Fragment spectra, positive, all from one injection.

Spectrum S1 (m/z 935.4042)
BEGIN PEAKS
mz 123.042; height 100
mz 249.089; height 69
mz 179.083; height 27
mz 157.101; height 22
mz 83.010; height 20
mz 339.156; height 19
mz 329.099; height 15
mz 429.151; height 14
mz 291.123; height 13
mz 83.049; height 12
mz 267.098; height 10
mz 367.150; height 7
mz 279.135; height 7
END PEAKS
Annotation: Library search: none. Formula: undetermined. Small ions: 157.101 C12H13+, 83.049 C5H7O+. Observed at 172 s.

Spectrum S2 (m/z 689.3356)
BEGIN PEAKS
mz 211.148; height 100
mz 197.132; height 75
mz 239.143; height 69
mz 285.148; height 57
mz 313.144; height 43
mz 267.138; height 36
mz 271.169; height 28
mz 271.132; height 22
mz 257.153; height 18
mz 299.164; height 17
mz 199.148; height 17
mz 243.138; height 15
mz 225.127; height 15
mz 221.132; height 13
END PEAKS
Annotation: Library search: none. Ranked ion formulas (unconfirmed): C33H53O15+ (score 0.64, explains 100%). If right, neutral C33H52O15, [M+H]+. Under C33H53O15+: main product ions: 313.144 C19H21O4+, 299.164 C19H23O3+, 285.148 C18H21O3+, 271.169 C18H23O2+, 271.132 C17H19O3+, 267.138 C18H19O2+, 257.153 C17H21O2+, 243.138 C16H19O2+, 239.143 C17H19O+, 225.127 C16H17O+, 221.132 C17H17+, 211.148 C16H19+, 199.148 C15H19+, 197.132 C15H17+. Observed at 151 s.

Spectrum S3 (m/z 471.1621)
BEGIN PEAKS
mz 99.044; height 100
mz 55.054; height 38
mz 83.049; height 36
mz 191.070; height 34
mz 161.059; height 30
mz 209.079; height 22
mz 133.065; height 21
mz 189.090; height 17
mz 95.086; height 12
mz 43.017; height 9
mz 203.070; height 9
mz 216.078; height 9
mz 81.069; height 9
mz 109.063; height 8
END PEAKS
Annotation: Best ion formula, uncertain: C23H28NaO9+. (p = 0.65). Observed at 197 s.
Chance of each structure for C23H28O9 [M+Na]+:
- CC=C(C)C(=O)OC(c1cc(OC)c2c(c1)OCO2)C(C)OC(=O)C(C)=C(C)OC(C)=O (in silico): 8%
- longipilin acetate, C=C1C(=O)OC2C1C(OC(=O)C(C)=CC)C(OC(C)=O)C(C(=O)OC)=CCCC1(C)OC21: 6%
- none of these: 86%
Peak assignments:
- 43.017: C2H3O+
- 55.054: C4H7+
- 81.069: C6H9+
- 83.049: C5H7O+
- 95.086: C7H11+
- 99.044: C5H7O2+
- 133.065: C9H9O+
- 161.059: C10H9O2+
- 189.090: C12H13O2+
- 191.070: C11H11O3+
- 203.070: C12H11O3+
- 209.079: C9H14NaO4+

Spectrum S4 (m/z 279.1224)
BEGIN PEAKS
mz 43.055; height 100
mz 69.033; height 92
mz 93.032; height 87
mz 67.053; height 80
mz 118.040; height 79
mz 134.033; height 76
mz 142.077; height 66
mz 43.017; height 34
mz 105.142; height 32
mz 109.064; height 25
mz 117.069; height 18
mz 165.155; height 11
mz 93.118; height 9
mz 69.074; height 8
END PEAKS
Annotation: Best ion formula, uncertain: C15H19O5+. May be an in-source fragment. (p = 0.61). Observed at 201 s.
Peak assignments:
- 43.017: C2H3O+
- 43.055: C3H7+
- 67.053: C5H7+
- 69.033: C4H5O+
- 109.064: C7H9O+ loss of C8H10O4
- 117.069: C9H9+ loss of C6H10O5
- 118.040: C8H6O+•
- 142.077: C11H10+•

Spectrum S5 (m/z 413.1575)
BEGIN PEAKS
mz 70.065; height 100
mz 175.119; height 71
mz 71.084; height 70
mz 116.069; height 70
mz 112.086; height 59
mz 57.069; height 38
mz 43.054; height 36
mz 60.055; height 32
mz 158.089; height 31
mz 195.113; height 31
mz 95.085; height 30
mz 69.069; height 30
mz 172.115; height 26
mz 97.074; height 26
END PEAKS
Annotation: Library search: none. Formula: undetermined. Small ions: 95.085 C7H11+, 70.065 C4H8N+, 69.069 C5H9+, 43.054 C3H7+. Observed at 114 s.

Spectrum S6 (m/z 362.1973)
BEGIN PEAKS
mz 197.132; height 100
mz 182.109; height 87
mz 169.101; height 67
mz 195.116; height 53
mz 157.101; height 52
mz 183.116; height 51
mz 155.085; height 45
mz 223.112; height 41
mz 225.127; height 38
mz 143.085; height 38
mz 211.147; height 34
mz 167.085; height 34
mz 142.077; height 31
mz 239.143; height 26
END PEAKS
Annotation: Reads as calcium adduct ion (CaC16H34O6+). (p = 0.69). Observed at 145 s.

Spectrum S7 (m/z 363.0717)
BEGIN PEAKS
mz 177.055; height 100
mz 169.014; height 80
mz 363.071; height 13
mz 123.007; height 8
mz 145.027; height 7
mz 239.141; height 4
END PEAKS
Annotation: Ion C17H15O9+, likely [M+H]+ of C17H14O9; structure open. (p = 0.79). Observed at 103 s.
Peak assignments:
- 145.027: C9H5O2+
- 169.014: C7H5O5+ loss of C10H10O4
- 177.055: C10H9O3+ loss of C7H6O6
- 363.071: C17H15O9+ (precursor)

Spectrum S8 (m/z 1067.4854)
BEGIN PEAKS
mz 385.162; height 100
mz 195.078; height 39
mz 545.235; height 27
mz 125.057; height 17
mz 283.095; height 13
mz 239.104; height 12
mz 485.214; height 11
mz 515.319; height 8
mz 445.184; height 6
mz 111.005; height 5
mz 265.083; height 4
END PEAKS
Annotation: Ion C54H76NaO20+, likely [2M+Na]+ of C27H38O10; structure open. Another ion of the same compound would help confirm this. (p = 0.80). Observed at 169 s.
Peak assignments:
- 111.005: C3H4NaO3+
- 125.057: C5H10NaO2+
- 195.078: C12H12NaO+
- 239.104: C14H16NaO2+
- 265.083: C15H14NaO3+

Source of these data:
Organism or sample type: Thapsia garganica
Preparation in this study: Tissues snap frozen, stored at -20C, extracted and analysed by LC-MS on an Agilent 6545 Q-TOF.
Title: Thapsia Chemical Defense
Tags: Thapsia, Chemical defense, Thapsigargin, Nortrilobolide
